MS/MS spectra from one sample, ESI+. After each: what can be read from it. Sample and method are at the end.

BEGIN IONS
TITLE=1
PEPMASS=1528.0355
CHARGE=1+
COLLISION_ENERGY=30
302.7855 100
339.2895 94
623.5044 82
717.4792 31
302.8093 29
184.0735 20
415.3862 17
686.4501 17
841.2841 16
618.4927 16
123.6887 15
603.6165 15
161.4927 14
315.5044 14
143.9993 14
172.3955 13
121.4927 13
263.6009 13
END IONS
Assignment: Tentative composition C86H149N2O16P2+. Another ion of the same compound would help confirm this. Some main peaks are unassigned, so the spectrum may be mixed. Retention time: 620 s.

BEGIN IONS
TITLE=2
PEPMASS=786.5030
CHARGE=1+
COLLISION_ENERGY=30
164.0081 100 C2H8NNaO4P+
645.4818 76
302.7912 60
120.9660 50
95.0859 40 C7H11+
601.5183 35 C37H70NaO4+
339.2888 34
81.0703 34 C6H9+
67.0548 23 C5H7+
135.1167 20 C10H15+
83.0859 20 C6H11+
109.1017 19 C8H13+
690.0109 18
121.0250 18
272.1830 17 C12H27NNaO4+
265.2517 16 C16H34NaO+
184.0736 16
155.8226 16
END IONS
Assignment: Tentative composition C43H74NNaO8P+. Confidence 0.74. Retention time: 620 s.

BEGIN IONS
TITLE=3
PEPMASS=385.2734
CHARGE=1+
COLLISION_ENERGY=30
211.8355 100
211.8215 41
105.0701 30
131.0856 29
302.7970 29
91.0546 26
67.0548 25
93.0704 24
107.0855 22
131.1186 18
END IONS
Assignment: Tentative composition C25H37O3+. Possibly formed in the source. Some main peaks are unassigned, so the spectrum may be mixed. Retention time: 620 s.

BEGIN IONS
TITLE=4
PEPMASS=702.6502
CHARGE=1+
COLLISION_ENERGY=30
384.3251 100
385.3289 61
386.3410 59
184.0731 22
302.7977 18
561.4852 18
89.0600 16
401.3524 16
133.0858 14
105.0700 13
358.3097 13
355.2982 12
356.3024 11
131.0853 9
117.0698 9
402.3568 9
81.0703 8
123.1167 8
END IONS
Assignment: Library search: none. Formula: undetermined. The spectrum may be mixed. Retention time: 626 s.

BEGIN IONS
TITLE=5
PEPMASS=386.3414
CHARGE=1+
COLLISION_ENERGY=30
105.0701 100 C8H9+
302.7886 31
386.3407 22 C26H44NO+ (precursor)
122.0963 9 C8H12N+
345.3684 7
197.1190 6
226.0006 6
143.0851 5 C11H11+
57.0533 5
51.0609 5
71.0799 5
END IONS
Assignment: Tentative composition C26H44NO+. Confidence 0.75. Retention time: 622 s.

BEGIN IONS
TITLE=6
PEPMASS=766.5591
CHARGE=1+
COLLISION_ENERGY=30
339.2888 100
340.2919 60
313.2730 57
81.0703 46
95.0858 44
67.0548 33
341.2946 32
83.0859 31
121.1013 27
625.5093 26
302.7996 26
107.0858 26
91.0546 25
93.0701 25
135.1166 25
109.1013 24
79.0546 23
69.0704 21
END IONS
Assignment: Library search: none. Formula: undetermined. The spectrum may be mixed. Retention time: 623 s.

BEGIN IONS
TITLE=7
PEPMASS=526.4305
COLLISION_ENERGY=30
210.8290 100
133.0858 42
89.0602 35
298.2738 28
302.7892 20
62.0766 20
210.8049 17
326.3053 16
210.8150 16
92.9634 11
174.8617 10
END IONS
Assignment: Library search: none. Formula: undetermined. Retention time: 625 s.

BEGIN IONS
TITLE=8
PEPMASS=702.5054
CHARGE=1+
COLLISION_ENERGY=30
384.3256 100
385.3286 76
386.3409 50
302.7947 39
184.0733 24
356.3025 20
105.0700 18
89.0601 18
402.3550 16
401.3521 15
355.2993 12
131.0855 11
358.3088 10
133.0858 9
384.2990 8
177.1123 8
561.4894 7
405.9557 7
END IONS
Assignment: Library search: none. Formula: undetermined. The spectrum may be mixed. Retention time: 625 s.

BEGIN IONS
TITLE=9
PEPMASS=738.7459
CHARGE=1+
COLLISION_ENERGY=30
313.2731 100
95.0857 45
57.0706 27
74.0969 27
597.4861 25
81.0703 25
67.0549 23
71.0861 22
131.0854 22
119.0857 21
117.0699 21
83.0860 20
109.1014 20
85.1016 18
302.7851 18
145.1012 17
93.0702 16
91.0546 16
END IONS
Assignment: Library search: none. Formula: undetermined. The spectrum may be mixed. Retention time: 626 s.

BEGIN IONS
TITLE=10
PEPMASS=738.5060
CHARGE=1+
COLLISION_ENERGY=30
313.2731 100
95.0859 36 C7H11+
81.0703 28 C6H9+
57.0706 26 C4H9+
597.4865 24
71.0861 22 C5H11+
109.1014 20 C8H13+
85.1016 19 C6H13+
91.0547 17 C7H7+
83.0860 17 C6H11+
67.0548 17 C5H7+
119.0856 15 C9H11+
93.0703 14 C7H9+
131.0854 14 C10H11+
117.0699 13 C9H9+
79.0547 13 C6H7+
145.1010 13 C11H13+
201.1634 10 C15H21+
END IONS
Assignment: Ion formula C41H73NO8P+; adduct and structure open. Class: Glycerophospholipids. Confidence 1.00. Retention time: 618 s.

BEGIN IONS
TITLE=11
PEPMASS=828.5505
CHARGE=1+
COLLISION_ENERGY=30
146.9816 100 C2H5NaO4P+
645.4839 67 C34H71NaO7P+
86.0969 38 C5H12N+
339.2879 17 C19H40NaO3+
302.7846 15
302.8046 13
251.9585 7
302.2256 7
277.2214 7
381.3380 7 C24H45O3+
86.9457 6
162.8127 6
105.8729 6
END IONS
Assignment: Probably PC 38:6, C46H80NO8P, as [M+Na]+. Confidence 0.82. Retention time: 618 s.

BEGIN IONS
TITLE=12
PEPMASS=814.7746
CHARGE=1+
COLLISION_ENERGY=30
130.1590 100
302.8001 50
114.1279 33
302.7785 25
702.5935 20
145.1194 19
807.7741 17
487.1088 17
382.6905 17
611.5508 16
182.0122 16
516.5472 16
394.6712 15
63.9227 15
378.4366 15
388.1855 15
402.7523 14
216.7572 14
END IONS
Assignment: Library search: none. Formula: undetermined. Retention time: 626 s.

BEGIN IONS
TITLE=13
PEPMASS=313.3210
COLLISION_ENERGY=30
212.8986 100
71.0861 74 C5H11+
57.0706 72 C4H9+
85.1016 70 C6H13+
172.1697 46 C10H22NO+
313.3208 44 C19H41N2O+ (precursor)
142.1591 44 C9H20N+
81.0704 43 C6H9+
95.0859 39 C7H11+
97.1016 33 C7H13+
302.7944 31
257.2463 28
123.1170 26 C9H15+
83.0860 24 C6H11+
69.0704 21 C5H9+
188.1748 20
57.0343 19 C3H5O+
62.0115 17
END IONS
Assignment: Tentative composition C19H41N2O+. The call may need more than this one scan. Confidence 0.67. The spectrum may be mixed. Retention time: 612 s.

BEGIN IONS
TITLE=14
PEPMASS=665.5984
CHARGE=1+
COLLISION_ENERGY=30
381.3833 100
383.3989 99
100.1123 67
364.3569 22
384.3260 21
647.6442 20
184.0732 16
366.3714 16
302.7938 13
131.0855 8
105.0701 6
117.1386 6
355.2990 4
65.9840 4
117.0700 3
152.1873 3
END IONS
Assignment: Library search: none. Formula: undetermined. The spectrum may be mixed. Retention time: 626 s.

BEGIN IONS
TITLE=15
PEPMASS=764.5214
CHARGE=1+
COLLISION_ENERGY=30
339.2886 100
95.0858 46 C7H11+
81.0703 31 C6H9+
91.0546 27 C7H7+
67.0548 27 C5H7+
131.0854 25 C10H11+
121.1012 24 C9H13+
93.0702 24 C7H9+
69.0704 22 C5H9+
83.0859 22 C6H11+
135.1167 21 C10H15+
79.0547 20 C6H7+
109.1014 19 C8H13+
623.5007 19
119.0856 18 C9H11+
117.0700 17 C9H9+
97.1015 16 C7H13+
145.1011 15 C11H13+
END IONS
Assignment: Ion formula C43H75NO8P+; adduct and structure open. Confidence 1.00. Retention time: 622 s.

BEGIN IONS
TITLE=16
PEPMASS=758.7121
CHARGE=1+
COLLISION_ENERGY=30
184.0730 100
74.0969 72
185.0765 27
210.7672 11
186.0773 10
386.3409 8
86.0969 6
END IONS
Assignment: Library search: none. Formula: undetermined. Retention time: 624 s.

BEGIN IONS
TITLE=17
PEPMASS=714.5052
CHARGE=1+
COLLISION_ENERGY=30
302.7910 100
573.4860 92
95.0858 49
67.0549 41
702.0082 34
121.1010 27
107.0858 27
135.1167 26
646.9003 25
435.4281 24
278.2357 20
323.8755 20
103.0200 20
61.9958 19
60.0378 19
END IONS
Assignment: Ion formula C37H74NNaO8P+; adduct and structure open. Another ion of the same compound would help confirm this. Retention time: 626 s.

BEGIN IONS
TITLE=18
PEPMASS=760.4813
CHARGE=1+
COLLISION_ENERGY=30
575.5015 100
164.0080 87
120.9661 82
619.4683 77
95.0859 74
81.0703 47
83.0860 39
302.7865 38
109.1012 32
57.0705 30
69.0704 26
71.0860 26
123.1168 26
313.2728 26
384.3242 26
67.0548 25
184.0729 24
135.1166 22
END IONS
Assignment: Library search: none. Formula: undetermined. The spectrum may be mixed. Retention time: 615 s.

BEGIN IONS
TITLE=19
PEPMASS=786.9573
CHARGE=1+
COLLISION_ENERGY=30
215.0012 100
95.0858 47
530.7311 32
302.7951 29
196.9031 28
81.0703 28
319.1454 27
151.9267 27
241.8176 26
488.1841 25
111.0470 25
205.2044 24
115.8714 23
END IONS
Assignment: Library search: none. Formula: undetermined. Retention time: 613 s.

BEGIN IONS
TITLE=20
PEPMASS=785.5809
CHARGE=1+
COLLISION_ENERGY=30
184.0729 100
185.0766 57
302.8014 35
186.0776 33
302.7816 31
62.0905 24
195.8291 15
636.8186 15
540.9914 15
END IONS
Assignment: Tentative composition C43H82N2O8P+. This scan alone may not settle the call. Retention time: 621 s.

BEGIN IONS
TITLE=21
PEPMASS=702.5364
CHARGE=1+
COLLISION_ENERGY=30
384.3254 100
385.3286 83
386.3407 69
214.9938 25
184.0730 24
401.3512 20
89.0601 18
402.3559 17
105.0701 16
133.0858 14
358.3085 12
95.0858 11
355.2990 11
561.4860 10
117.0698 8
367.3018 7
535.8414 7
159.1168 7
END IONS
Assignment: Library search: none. Formula: undetermined. The spectrum may be mixed. Retention time: 625 s.

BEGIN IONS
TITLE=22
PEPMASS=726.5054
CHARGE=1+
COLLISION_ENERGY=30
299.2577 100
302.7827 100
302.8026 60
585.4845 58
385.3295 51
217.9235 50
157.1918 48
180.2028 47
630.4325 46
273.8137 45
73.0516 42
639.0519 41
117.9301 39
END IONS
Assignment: Ion formula C38H74NNaO8P+; adduct and structure open. Another ion of the same compound would help confirm this. Some main peaks are unassigned, so the spectrum may be mixed. Retention time: 624 s.

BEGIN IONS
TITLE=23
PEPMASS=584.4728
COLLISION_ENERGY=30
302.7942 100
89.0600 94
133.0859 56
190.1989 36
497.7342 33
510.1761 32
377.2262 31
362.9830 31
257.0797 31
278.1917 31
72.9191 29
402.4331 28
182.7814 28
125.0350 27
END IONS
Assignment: Likely formula C30H62O9 ([M+NH4]+, ion C30H66NO9+). Some main peaks are unassigned, so the spectrum may be mixed. Retention time: 625 s.

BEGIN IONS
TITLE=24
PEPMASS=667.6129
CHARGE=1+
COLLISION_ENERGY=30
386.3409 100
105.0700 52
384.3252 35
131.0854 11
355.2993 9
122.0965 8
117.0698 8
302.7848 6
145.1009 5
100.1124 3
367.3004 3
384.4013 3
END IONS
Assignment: Likely formula C44H78N2O2 ([M+H]+, ion C44H79N2O2+). Retention time: 626 s.

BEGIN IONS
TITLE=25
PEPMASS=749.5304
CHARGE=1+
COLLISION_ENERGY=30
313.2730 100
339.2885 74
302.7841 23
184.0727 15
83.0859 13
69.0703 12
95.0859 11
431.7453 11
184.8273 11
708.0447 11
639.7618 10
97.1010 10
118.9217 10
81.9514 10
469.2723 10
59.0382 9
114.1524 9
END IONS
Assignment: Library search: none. Formula: undetermined. Retention time: 623 s.

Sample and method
Instrument: Thermo Q Exactive HF-X Orbitrap
Preparation in this study: Cells treated 24 h, MTBE/methanol lipid extraction with SPLASH LIPIDOMIX internal standard; reversed phase C30 LC, Q Exactive HF-X, polarity switching, MS 200-1400 m/z.
Study design: Hep3B liver cells expressing wild type or I148M mutant PNPLA3 were grown with or without oleic acid to study effects on the cellular lipidome. The design crosses genotype with oleic acid supplementation, with three biological replicates and technical injections each.
Method: data-dependent MS2, positive mode
Run type: pooled QC
This injection: material: Hep3B Cells; chromatography: Reversed phase; Thermo Accucore C30 (150 x 2.1mm,2.6um)
Data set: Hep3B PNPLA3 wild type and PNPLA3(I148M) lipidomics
